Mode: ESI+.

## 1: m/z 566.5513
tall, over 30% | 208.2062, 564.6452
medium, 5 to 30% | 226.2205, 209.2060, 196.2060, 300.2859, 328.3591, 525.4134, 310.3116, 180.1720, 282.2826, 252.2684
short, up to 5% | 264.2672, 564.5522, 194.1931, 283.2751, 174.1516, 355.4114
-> A weak lead: Cer 36:1;O2, C36H71NO3, [M+H]+. A better scan would help confirm this. tR 10.6 min.
Peak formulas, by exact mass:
  328.3591: C21H46NO+
  310.3116: C20H40NO+
  252.2684: C17H34N+
  208.2062: C14H26N+
  196.2060: C13H26N+

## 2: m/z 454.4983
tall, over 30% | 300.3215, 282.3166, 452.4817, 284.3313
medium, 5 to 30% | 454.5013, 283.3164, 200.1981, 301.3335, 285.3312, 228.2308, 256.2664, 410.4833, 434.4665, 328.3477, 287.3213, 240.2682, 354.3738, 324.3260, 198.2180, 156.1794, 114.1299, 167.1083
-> Ion formula probably C30H64NO+. A better scan would help confirm this. tR 10.6 min.

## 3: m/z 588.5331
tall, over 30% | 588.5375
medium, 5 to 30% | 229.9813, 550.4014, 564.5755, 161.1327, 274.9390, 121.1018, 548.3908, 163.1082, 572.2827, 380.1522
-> Composition C36H71NNaO3+; not identified further. Another ion of the same compound would help confirm this. tR 10.6 min.

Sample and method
Organism: Trachymyrmex septentrionalis
MS platform: maXis
Extract: dichloromethane:methanol 2:1
Material: ants
Method: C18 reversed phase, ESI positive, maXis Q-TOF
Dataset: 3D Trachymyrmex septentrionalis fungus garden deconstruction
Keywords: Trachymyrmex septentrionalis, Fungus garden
